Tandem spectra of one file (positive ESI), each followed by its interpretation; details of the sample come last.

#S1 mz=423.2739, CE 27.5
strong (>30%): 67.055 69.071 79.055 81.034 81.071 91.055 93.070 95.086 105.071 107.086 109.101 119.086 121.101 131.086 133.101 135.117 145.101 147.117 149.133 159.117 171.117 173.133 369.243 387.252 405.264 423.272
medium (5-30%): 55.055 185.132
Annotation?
Mass differences fit H2O to 405.264, 3 H2O to 369.243. Small ions: 173.133 C13H17+, 171.117 C13H15+, 159.117 C12H15+, 149.133 C11H17+, 147.117 C11H15+, 145.101 C11H13+, 135.117 C10H15+, 133.101 C10H13+, 131.086 C10H11+, 121.101 C9H13+, 119.086 C9H11+, 109.101 C8H13+, 107.086 C8H11+, 105.071 C8H9+, 95.086 C7H11+, 93.070 C7H9+, 91.055 C7H7+, 81.071 C6H9+, 79.055 C6H7+. Commonly read as 91.055 (benzyl or tropylium), though other structures fit.

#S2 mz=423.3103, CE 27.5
strong (>30%): 179.143 [C12H19O+] 423.311 [C25H43O5+ (precursor)]
medium (5-30%): 67.055 [C5H7+] 69.071 [C5H9+] 79.055 [C6H7+] 81.071 [C6H9+] 93.071 [C7H9+] 95.086 [C7H11+] 97.029 [C5H5O2+] 107.086 [C8H11+] 109.065 [C7H9O+] 109.102 [C8H13+] 119.086 [C9H11+] 121.102 [C9H13+] 123.081 [C8H11O+] 133.102 [C10H13+] 177.127 [C12H17O+] 275.201 [C18H27O2+ loss of C7H16O3] 331.262 349.274 [C22H37O3+ loss of C3H6O2]
weak (<5%): 55.055 [C4H7+] 83.086 [C6H11+] 123.117 [C9H15+] 127.039 [C6H7O3+] 135.117 [C10H15+] 147.117 [C11H15+] 161.133 [C12H17+] 293.212 [C18H29O3+ loss of C7H14O2]
Identity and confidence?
C25H43O5+; most likely C25H42O5 as [M+H]+. No structure assigned.
Chance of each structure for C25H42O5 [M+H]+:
  0.16 CCCCCc1oc(C=CCCCCCCCCC(=O)OCC(O)CO)c(C)c1C (in silico)
  0.84 other

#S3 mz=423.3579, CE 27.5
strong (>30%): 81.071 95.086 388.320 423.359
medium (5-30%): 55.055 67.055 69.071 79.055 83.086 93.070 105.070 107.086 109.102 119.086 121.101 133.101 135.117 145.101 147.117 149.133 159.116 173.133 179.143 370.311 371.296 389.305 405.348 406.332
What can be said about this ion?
Mass differences fit NH3 to 406.332, H2O to 405.348. Small ions: 173.133 C13H17+, 149.133 C11H17+, 147.117 C11H15+, 145.101 C11H13+, 135.117 C10H15+, 133.101 C10H13+, 121.101 C9H13+, 119.086 C9H11+, 109.102 C8H13+, 107.086 C8H11+, 105.070 C8H9+, 95.086 C7H11+, 93.070 C7H9+, 83.086 C6H11+.

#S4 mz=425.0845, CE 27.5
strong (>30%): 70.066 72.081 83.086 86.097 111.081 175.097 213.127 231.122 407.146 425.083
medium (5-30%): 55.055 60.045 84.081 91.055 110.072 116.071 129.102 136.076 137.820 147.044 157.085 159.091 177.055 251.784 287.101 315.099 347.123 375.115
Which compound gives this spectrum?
Small ions: 136.076 C8H10NO+, 129.102 C6H13N2O+, 116.071 C5H10NO2+, 111.081 C7H11O+, 110.072 C5H8N3+, 91.055 C7H7+, 86.097 C5H12N+, 84.081 C5H10N+, 72.081 C4H10N+. Commonly read as 86.097 (leucine or isoleucine immonium), 84.081 (lysine or pipecolate immonium), though other structures fit.

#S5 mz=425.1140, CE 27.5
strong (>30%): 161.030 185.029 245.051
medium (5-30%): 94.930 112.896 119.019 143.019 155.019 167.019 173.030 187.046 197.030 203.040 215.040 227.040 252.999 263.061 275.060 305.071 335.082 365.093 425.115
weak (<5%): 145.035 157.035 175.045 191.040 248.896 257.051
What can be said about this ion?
Mass differences fit C2H4O2 to 365.093, C6H10O5 to 263.061, C6H12O6 to 245.051.

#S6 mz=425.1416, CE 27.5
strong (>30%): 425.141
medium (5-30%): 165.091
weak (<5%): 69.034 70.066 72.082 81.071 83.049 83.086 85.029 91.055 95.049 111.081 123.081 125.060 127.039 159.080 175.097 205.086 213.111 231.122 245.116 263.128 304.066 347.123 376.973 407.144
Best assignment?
Small ions: 127.039 C6H7O3+, 125.060 C7H9O2+, 123.081 C8H11O+, 111.081 C7H11O+, 95.049 C6H7O+, 85.029 C4H5O2+, 83.086 C6H11+, 83.049 C5H7O+.

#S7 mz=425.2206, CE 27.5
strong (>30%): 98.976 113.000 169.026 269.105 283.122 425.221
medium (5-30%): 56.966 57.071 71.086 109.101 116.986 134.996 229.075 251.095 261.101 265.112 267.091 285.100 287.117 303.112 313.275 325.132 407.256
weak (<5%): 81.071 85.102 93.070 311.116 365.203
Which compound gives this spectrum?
Small ions: 109.101 C8H13+, 93.070 C7H9+.

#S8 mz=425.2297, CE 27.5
strong (>30%): 425.229 [C24H34NaO5+ (precursor)]
weak (<5%): 76.888 81.070 [C6H9+] 95.086 [C7H11+] 107.086 [C8H11+] 365.341 407.329
What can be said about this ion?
Tentative composition C24H34NaO5+.
Chance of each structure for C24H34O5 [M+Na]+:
  0.20 C=C(C)C1CCC(C)=CC1c1c(O)cc(CCCCC)c(C(=O)OCCO)c1O
  0.80 other

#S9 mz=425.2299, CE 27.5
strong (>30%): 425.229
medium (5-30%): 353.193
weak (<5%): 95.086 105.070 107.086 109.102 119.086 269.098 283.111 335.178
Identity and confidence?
Tentative composition C24H34NaO5+.

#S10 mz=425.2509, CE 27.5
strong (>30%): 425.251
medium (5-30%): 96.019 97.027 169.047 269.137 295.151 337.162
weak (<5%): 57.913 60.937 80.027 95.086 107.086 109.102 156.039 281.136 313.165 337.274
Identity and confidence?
Formula candidates: C21H38NaO7+, score 0.64. Top candidate: [M+Na]+ of C21H38O7. If C21H38NaO7+: fragments: 337.162 C16H26NaO6+, 313.165 C16H25O6+, 295.151 C14H24NaO5+, 281.136 C13H22NaO5+, 269.137 C12H22NaO5+, 169.047 C6H10NaO4+, 109.102 C8H13+, 107.086 C8H11+, 97.027 C3H6NaO2+, 95.086 C7H11+.

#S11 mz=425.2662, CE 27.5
strong (>30%): 113.000 [CH6O4P+] 169.026 [C4H10O5P+] 313.274 [C19H37O3+ loss of CH5O4P]
medium (5-30%): 57.034 [C3H5O+] 57.071 [C4H9+] 67.055 [C5H7+] 71.086 [C5H11+] 81.071 [C6H9+] 83.086 [C6H11+] 85.102 [C6H13+] 95.086 [C7H11+] 109.102 [C8H13+] 407.256 [C20H40O6P+ loss of H2O]
weak (<5%): 69.071 [C5H9+] 187.037 284.172
Best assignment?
Tentatively CCCCCCCCCCCCCCCC(=O)OCC(O)COP(=O)(O)OC or a related isomer (C20H41O7P, [M+H]+). Class: Glycerophospholipids.
Chance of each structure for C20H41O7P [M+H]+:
  0.68 CCCCCCCCCCCCCCCC(=O)OCC(O)COP(=O)(O)OC
  0.03 CCCCCCCCCCCCCCCC(=O)OC(CO)COP(=O)(O)OC (in silico)
  0.29 other

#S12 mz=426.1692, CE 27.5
strong (>30%): 122.060 [C7H8NO+] 124.076 [C7H10NO+] 136.076 [C8H10NO+] 138.091 [C8H12NO+] 150.055 [C8H8NO2+] 164.071 [C9H10NO2+] 305.149 [C16H21N2O4+ loss of C3H7NO2S] 426.169 [C19H28N3O6S+ (precursor)]
medium (5-30%): 70.066 [C4H8N+] 86.097 [C5H12N+] 152.070 [C8H10NO2+] 160.076 [C10H10NO+] 178.086 [C10H12NO2+] 182.081 [C9H12NO3+] 287.139 [C16H19N2O3+ loss of C3H9NO3S]
weak (<5%): 72.082 84.045 84.081 122.027 132.045 132.081 245.094
Which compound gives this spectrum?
Tentative composition C19H28N3O6S+.

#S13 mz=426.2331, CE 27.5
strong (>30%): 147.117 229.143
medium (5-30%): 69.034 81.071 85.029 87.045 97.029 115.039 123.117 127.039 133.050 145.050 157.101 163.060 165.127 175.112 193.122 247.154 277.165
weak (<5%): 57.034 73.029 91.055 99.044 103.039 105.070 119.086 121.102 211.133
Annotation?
Formula candidates: C18H36NO10+, score 0.85. Top candidate: [M+NH4]+ of C18H32O10. If C18H36NO10+: peaks explained: 277.165 C13H25O6+, 247.154 C12H23O5+, 229.143 C12H21O4+, 211.133 C12H19O3+, 193.122 C12H17O2+, 175.112 C12H15O+, 165.127 C11H17O+, 163.060 C6H11O5+, 157.101 C12H13+, 147.117 C11H15+, 145.050 C6H9O4+, 133.050 C5H9O4+, 127.039 C6H7O3+, 123.117 C9H15+, 115.039 C5H7O3+, 103.039 C4H7O3+, 97.029 C5H5O2+, 87.045 C4H7O2+, 85.029 C4H5O2+, 81.071 C6H9+, 69.034 C4H5O+. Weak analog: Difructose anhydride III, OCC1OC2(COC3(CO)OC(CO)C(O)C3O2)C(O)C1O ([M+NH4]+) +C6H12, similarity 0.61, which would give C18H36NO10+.

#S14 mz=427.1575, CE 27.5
strong (>30%): 150.078 [C6H8N5+]
medium (5-30%): 295.115 [C11H15N6O4+ loss of C5H8O4]
Identity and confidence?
Tentatively CC(O)C(NC(=O)N(C)c1ncnc2c1ncn2C1OC(CO)C(O)C1O)C(=O)O (C16H22N6O8, [M+H]+). Class: Purine nucleosides.
Chance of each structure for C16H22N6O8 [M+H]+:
  0.51 CC(O)C(NC(=O)N(C)c1ncnc2c1ncn2C1OC(CO)C(O)C1O)C(=O)O
  0.49 other

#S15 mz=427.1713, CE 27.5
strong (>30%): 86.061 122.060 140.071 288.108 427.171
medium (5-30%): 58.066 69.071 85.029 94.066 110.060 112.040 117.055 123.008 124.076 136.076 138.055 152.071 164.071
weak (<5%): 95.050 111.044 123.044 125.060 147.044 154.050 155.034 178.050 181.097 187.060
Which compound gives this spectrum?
Formula candidates: C19H27N2O9+, score 0.81. Top candidate: [M+H]+ of C19H26N2O9. If C19H27N2O9+: main product ions: 288.108 C12H18NO7+, 187.060 C8H11O5+, 164.071 C9H10NO2+, 155.034 C7H7O4+, 154.050 C7H8NO3+, 152.071 C8H10NO2+, 147.044 C9H7O2+, 140.071 C7H10NO2+, 138.055 C7H8NO2+, 136.076 C8H10NO+, 124.076 C7H10NO+, 123.044 C7H7O2+, 122.060 C7H8NO+, 117.055 C5H9O3+, 112.040 C5H6NO2+, 110.060 C6H8NO+, 94.066 C6H8N+, 86.061 C4H8NO+, 85.029 C4H5O2+, 69.071 C5H9+, 58.066 C3H8N+.

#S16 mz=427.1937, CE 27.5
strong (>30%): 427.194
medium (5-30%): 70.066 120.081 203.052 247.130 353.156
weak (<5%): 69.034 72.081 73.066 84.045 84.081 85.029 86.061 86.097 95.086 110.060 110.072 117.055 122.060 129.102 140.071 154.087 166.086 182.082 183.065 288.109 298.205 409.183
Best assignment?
Mass differences fit H2O to 409.183, C6H12O6 to 247.130. Small ions: 154.087 C8H12NO2+, 140.071 C7H10NO2+, 129.102 C6H13N2O+, 122.060 C7H8NO+, 120.081 C8H10N+, 117.055 C5H9O3+, 110.060 C6H8NO+, 86.097 C5H12N+, 86.061 C4H8NO+, 85.029 C4H5O2+, 84.081 C5H10N+, 84.045 C4H6NO+, 72.081 C4H10N+, 69.034 C4H5O+. Commonly read as 120.081 (phenylalanine immonium), 84.081 (lysine or pipecolate immonium), though other structures fit.

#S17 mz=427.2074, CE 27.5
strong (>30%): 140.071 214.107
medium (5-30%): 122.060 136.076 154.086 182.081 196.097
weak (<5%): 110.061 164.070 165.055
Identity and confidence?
The ion at 214.107 would be the monomer if this is a proton-bound dimer. Formula candidates: C20H31N2O8+, score 0.77. If C20H31N2O8+: fragment formulas: 214.107 C10H16NO4+, 196.097 C10H14NO3+, 182.081 C9H12NO3+, 154.086 C8H12NO2+, 140.071 C7H10NO2+, 136.076 C8H10NO+, 122.060 C7H8NO+.

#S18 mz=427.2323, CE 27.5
strong (>30%): 85.029 [C4H5O2+] 165.127 [C11H17O+] 265.180 [C16H25O3+ loss of C6H10O5] 427.232 [C22H35O8+ (precursor)]
medium (5-30%): 55.055 [C4H7+] 69.034 [C4H5O+] 83.050 [C5H7O+] 95.050 [C6H7O+] 97.029 [C5H5O2+] 101.060 [C5H9O2+] 107.086 [C8H11+] 109.065 [C7H9O+] 109.102 [C8H13+] 121.102 [C9H13+] 127.039 [C6H7O3+] 135.080 [C9H11O+] 135.117 [C10H15+] 145.101 [C11H13+] 147.117 [C11H15+] 163.111 [C11H15O+] 189.128 [C13H17O+] 191.107 [C12H15O2+] 205.159 [C14H21O+] 247.170 [C16H23O2+ loss of C6H12O6]
weak (<5%): 99.044 105.070 123.117 187.148
Identity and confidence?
C22H35O8+; most likely C22H34O8 as [M+H]+. No structure assigned.

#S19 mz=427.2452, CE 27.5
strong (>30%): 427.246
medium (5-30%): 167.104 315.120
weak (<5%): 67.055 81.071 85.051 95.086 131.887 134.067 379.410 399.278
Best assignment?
Small ions: 95.086 C7H11+, 67.055 C5H7+. Formula candidates: C24H36NaO5+, score 0.42.

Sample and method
Study organism: Astragalus membranaceus
MS platform: Q Exactive
Study: Reference metabolome of Astragalus membranaceus, several tissues, redundant spectra removed
